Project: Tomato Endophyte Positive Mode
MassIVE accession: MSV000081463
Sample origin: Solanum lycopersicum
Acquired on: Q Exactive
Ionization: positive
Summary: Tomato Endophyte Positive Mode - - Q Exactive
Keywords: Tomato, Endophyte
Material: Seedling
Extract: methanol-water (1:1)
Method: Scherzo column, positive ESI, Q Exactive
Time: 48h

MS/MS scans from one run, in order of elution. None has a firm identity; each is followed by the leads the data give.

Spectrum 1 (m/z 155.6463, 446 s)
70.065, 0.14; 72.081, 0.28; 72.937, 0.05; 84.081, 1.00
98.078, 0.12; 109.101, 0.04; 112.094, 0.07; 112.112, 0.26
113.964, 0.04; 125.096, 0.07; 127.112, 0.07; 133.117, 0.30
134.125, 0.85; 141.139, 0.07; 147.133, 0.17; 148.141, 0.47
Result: Unassigned.

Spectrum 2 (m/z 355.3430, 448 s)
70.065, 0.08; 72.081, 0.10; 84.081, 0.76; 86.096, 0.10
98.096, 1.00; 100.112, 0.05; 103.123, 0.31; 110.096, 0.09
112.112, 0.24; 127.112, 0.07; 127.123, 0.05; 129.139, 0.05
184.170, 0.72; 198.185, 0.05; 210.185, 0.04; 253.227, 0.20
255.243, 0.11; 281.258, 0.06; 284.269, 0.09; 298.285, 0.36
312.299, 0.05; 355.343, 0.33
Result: Tentative composition C20H43N4O+. Estimated probability 0.59.
Assigned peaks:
- 70.065 = C4H8N+
- 72.081 = C4H10N+
- 84.081 = C5H10N+
- 86.096 = C5H12N+
- 98.096 = C6H12N+
- 100.112 = C6H14N+
- 103.123 = C5H15N2+
- 110.096 = C7H12N+
- 112.112 = C7H14N+
- 127.112 = C8H15O+
- 127.123 = C7H15N2+
- 129.139 = C7H17N2+
- 184.170 = C11H22NO+
- 198.185 = C12H24NO+
- 210.185 = C13H24NO+
- 253.227 = C15H29N2O+
- 255.243 = C15H31N2O+
- 281.258 = C17H33N2O+
- 284.269 = C16H34N3O+
- 298.285 = C17H36N3O+
- 355.343 = C20H43N4O+ precursor

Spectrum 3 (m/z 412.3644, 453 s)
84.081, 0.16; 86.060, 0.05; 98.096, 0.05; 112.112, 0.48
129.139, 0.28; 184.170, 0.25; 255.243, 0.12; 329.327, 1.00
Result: By mass alone: 129.139 C7H17N2+, 112.112 C7H14N+, 98.096 C6H12N+, 86.060 C4H8NO+, 84.081 C5H10N+.

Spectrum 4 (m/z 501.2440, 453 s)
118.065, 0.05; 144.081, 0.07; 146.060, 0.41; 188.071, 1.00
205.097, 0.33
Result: Formula candidates: C23H37N2O10+ 0.69. Assuming C23H37N2O10+: fragment formulas: 205.097 C11H13N2O2+, 188.071 C11H10NO2+, 146.060 C9H8NO+, 144.081 C10H10N+, 118.065 C8H8N+.

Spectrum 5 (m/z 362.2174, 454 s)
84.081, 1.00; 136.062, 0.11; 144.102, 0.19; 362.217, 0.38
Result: By mass alone: 144.102 C7H14NO2+, 84.081 C5H10N+. Formula candidates: C17H32NO7+ 0.83.

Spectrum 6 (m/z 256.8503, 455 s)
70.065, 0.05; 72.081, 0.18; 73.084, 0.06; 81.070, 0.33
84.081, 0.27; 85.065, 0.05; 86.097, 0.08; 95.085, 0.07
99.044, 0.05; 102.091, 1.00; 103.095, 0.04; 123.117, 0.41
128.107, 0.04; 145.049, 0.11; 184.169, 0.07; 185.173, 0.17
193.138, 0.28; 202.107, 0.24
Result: No confident match or formula.

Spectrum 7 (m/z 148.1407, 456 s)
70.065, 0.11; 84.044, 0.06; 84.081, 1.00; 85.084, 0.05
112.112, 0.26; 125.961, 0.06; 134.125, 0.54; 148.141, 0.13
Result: Unassigned.

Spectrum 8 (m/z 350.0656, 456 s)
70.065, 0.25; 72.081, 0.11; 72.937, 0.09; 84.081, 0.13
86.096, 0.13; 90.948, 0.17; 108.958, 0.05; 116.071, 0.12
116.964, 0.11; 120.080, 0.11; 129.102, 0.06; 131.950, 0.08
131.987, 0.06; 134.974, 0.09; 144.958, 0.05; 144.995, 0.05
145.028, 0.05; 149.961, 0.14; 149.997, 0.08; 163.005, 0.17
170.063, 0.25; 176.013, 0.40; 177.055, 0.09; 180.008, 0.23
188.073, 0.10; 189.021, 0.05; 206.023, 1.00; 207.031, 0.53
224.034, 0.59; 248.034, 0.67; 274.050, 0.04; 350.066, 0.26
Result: Reads as iron adduct ion (FeC12H22O8+). Estimated probability 0.87.

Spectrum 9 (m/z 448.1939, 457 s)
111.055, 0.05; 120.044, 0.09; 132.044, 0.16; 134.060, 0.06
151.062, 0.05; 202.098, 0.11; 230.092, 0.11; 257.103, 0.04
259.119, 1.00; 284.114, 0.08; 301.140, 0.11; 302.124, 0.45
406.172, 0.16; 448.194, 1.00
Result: Tentatively NC1=NC2NCC(CNc3ccc(C(=O)NC(CCC(=O)O)C(=O)O)cc3)NC2C(=O)N1 (C19H25N7O6, [M+H]+). Class: Carboxylic acids and derivatives. Estimated probability 0.59.
Ranked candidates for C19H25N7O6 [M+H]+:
- NC1=NC2NCC(CNc3ccc(C(=O)NC(CCC(=O)O)C(=O)O)cc3)NC2C(=O)N1 0.59
- not listed 0.41
Assigned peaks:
- 111.055 = C5H7N2O+
- 120.044 = C7H6NO+
- 132.044 = C8H6NO+
- 134.060 = C8H8NO+
- 151.062 = C6H7N4O+
- 202.098 = C11H12N3O+
- 230.092 = C12H12N3O2+
- 257.103 = C13H13N4O2+
- 302.124 = C14H16N5O3+
- 406.172 = C18H24N5O6+
- 448.194 = C19H26N7O6+ precursor

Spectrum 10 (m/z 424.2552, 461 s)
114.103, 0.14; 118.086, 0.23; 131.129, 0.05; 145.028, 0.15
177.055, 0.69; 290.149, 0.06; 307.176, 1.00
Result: Tentative composition C20H34N5O5+. Another ion of the same compound would help confirm this. Estimated probability 0.68.
Assigned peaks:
- 114.103 = C5H12N3+
- 118.086 = C5H12NO2+
- 131.129 = C5H15N4+
- 145.028 = C9H5O2+
- 177.055 = C10H9O3+
- 290.149 = C15H20N3O3+
- 307.176 = C15H23N4O3+

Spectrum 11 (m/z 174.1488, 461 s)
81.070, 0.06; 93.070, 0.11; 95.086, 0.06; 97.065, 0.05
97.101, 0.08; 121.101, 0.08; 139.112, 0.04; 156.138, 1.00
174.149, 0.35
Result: Tentatively 9-aminononanoic acid, NCCCCCCCCC(=O)O (C9H19NO2, [M+H]+). Estimated probability 0.66.
Ranked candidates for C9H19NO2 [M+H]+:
- 9-aminononanoic acid, NCCCCCCCCC(=O)O 0.66
- not listed 0.34
Assigned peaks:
- 81.070 = C6H9+
- 93.070 = C7H9+
- 95.086 = C7H11+
- 97.065 = C6H9O+
- 97.101 = C7H13+
- 121.101 = C9H13+
- 139.112 = C9H15O+
- 156.138 = C9H18NO+
- 174.149 = C9H20NO2+ precursor

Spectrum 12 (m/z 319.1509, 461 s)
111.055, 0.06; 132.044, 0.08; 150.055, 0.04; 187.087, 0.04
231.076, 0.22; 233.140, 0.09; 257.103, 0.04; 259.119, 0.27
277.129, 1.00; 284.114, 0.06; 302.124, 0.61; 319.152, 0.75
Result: Losses from the precursor: NH3 to 302.124. Formula candidates: C14H19N6O3+ 0.67; C13H23N2O7+ 0.32. If right, neutral C14H18N6O3, [M+H]+. Assuming C14H19N6O3+: fragments: 302.124 C14H16N5O3+, 284.114 C14H14N5O2+, 277.129 C13H17N4O3+, 259.119 C13H15N4O2+, 257.103 C13H13N4O2+, 233.140 C12H17N4O+, 231.076 C12H11N2O3+, 187.087 C11H11N2O+, 150.055 C8H8NO2+, 132.044 C8H6NO+, 111.055 C5H7N2O+.

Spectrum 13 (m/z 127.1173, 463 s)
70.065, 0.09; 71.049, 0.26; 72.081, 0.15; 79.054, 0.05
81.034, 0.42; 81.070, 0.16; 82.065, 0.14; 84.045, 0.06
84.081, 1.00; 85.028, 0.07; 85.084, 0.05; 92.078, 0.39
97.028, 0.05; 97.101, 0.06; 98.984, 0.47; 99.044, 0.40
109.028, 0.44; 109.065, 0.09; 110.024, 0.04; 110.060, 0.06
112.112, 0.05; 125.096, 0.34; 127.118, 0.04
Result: No confident match or formula.

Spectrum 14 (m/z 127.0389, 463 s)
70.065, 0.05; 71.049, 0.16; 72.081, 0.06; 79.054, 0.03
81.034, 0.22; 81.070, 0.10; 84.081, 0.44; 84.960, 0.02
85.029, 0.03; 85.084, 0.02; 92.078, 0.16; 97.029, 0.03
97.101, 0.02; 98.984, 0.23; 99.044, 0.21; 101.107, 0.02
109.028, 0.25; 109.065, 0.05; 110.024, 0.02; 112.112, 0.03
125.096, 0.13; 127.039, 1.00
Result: Losses from the precursor: H2O to 109.028, CO to 99.044, CH2O2 to 81.034. By mass alone: 109.028 C6H5O2+, 99.044 C5H7O2+, 97.029 C5H5O2+, 85.029 C4H5O2+, 81.034 C5H5O+, 79.054 C6H7+, 71.049 C4H7O+.

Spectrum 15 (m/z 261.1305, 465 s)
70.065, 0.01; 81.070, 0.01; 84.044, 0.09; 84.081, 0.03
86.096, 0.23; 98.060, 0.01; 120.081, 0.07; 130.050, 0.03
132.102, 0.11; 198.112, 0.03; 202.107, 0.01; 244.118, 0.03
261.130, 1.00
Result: By mass alone: 132.102 C6H14NO2+, 120.081 C8H10N+, 86.096 C5H12N+, 84.081 C5H10N+, 84.044 C4H6NO+, 70.065 C4H8N+.

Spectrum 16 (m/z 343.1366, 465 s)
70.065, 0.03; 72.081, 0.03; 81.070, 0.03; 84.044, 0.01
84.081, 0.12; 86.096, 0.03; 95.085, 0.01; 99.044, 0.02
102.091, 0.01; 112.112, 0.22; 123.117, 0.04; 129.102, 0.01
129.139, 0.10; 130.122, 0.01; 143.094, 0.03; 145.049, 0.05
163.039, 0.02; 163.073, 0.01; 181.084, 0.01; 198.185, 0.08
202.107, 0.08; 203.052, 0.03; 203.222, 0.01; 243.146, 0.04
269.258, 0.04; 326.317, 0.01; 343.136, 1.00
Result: By mass alone: 129.139 C7H17N2+, 123.117 C9H15+, 112.112 C7H14N+, 102.091 C5H12NO+, 99.044 C5H7O2+, 86.096 C5H12N+, 84.081 C5H10N+, 81.070 C6H9+, 72.081 C4H10N+, 70.065 C4H8N+.
